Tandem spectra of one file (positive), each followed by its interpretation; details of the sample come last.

Spectrum(spectrum_id="S1", prec_mz=309.2269, precursor_charge="1+", moz=[99.0802, 115.0751, 117.0909, 128.9537, 129.0731, 130.0704, 171.1193, 172.1238, 175.1329, 226.9041, 259.0380, 280.8773, 295.8052], rel=[3, 7, 100, 7, 15, 4, 9, 5, 17, 17, 4, 3, 3], label=["", "C6H11O2+ (C9H22O4 lost)", "C6H13O2+ (C9H20O4 lost)", "", "", "", "", "", "C9H19O3+ (C6H14O3 lost)", "", "", "", ""])
-> Likely formula C15H32O6 ([M+H]+, ion C15H33O6+). Eluted at 3.0 min.
Structure candidates for C15H32O6 [M+H]+, most likely first: PPG (5), CC(O)COC(C)COC(C)COC(C)COC(C)CO (0.08) | OCCCOCCCOCCCOCCCOCCCO (0.07) | none of these (0.85)

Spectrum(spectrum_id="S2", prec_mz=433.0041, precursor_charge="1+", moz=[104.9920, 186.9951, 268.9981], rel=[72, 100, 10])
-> Likely salt cluster ion: C10H15O10Na6+. Eluted at 2.8 min.

Spectrum(spectrum_id="S3", prec_mz=323.0646, precursor_charge="1+", moz=[97.0046, 101.0594, 117.0099, 127.0154, 147.0206, 149.0362, 167.0467, 179.0467, 197.0572, 227.0679, 245.0160, 245.0782, 273.0287], rel=[23, 4, 4, 100, 3, 8, 9, 8, 41, 32, 4, 23, 8], label=["CH6O3P+", "", "", "C2H8O4P+ (C6H13O5P lost)", "", "C5H10O3P+ (C3H11O6P lost)", "C5H12O4P+ (C3H9O5P lost)", "C6H12O4P+ (C2H9O5P lost)", "C6H14O5P+ (C2H7O4P lost)", "C7H16O6P+ (CH5O3P lost)", "", "", "C7H15O7P2+ (CH6O2 lost)"])
-> Tentative composition C8H21O9P2+. Eluted at 2.5 min.

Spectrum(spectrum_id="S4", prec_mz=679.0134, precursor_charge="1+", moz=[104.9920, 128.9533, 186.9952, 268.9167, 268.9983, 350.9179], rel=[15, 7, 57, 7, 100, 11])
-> Likely salt cluster ion: C16H24O16Na9+. Eluted at 2.8 min.

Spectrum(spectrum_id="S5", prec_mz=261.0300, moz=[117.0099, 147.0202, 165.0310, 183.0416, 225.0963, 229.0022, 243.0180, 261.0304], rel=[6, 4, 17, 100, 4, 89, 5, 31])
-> Reads as metal adduct ion. Eluted at 2.6 min.

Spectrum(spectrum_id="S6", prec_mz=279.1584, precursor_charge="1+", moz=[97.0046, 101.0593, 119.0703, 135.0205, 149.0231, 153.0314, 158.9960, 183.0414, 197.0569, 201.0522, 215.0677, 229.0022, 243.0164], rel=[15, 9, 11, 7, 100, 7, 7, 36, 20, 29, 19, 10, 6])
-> Tentative composition C16H23O4+. Eluted at 2.5 min.

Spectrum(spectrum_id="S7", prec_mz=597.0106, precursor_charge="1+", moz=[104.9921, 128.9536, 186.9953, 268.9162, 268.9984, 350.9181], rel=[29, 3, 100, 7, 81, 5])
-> Likely salt cluster ion: C14H21O14Na8+. Eluted at 2.8 min.

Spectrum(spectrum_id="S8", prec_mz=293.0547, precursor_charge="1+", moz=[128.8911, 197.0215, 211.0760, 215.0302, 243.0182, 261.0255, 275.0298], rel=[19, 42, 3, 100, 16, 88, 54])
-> Reads as inorganic or metal-containing ion. This scan alone may not settle the call. Eluted at 2.6 min.

Spectrum(spectrum_id="S9", prec_mz=279.1587, precursor_charge="1+", moz=[113.0599, 149.0233, 260.8616, 279.1551], rel=[4, 100, 8, 17], label=["", "C8H5O3+ (C8H18O lost)", "", ""])
-> Tentatively Dibutyl phthalate, CCCCOC(=O)c1ccccc1C(=O)OCCCC or a related isomer (C16H22O4, [M+H]+). Likely class: Benzene and substituted derivatives. Eluted at 3.1 min.
Structure candidates for C16H22O4 [M+H]+, most likely first: Dibutyl phthalate, CCCCOC(=O)c1ccccc1C(=O)OCCCC (0.51) | Diisobutyl phthalate, CC(C)COC(=O)c1ccccc1C(=O)OCC(C)C (0.07) | MEHP, CCCCC(CC)COC(=O)c1ccccc1C(=O)O (0.05) | none of these (0.37)

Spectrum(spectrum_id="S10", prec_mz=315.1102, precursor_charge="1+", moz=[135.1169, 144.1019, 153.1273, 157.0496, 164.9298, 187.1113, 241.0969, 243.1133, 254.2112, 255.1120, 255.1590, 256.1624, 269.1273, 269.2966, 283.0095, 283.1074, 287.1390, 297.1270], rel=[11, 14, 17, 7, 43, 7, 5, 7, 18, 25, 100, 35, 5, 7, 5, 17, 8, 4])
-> Fragments with one fitting formula: 157.0496 C7H9O4+, 153.1273 C10H17O+, 144.1019 C7H14NO2+, 135.1169 C10H15+. Formula: undetermined. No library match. Eluted at 3.0 min.

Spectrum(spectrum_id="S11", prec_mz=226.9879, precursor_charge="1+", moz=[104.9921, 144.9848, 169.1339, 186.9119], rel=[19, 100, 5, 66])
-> Likely salt cluster ion: C4H7O5Na4+. Eluted at 2.8 min.

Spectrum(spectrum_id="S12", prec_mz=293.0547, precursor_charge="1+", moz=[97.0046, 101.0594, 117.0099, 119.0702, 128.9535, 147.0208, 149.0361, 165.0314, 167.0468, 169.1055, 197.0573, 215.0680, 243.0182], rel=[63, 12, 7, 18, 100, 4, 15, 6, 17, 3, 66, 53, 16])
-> Reads as inorganic or metal-containing ion. This scan alone may not settle the call. Eluted at 2.6 min.

Spectrum(spectrum_id="S13", prec_mz=585.2700, precursor_charge="1+", moz=[285.1262, 299.1283, 568.2229], rel=[5, 100, 26], label=["C21H17O+", "", ""])
-> Tentative composition C33H37N4O6+. This scan alone may not settle the call. Eluted at 2.4 min.

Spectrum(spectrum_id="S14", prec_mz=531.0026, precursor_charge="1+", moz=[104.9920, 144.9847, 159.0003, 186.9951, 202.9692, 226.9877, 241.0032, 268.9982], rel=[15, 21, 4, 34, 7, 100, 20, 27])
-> Reads as inorganic or metal-containing ion. This scan alone may not settle the call. Eluted at 2.7 min.

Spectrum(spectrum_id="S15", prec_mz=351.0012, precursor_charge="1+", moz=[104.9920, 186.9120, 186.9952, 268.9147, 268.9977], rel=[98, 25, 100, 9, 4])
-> Likely salt cluster ion: C8H12O8Na5+. Eluted at 2.7 min.

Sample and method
MS platform: LTQ Velos ETD
This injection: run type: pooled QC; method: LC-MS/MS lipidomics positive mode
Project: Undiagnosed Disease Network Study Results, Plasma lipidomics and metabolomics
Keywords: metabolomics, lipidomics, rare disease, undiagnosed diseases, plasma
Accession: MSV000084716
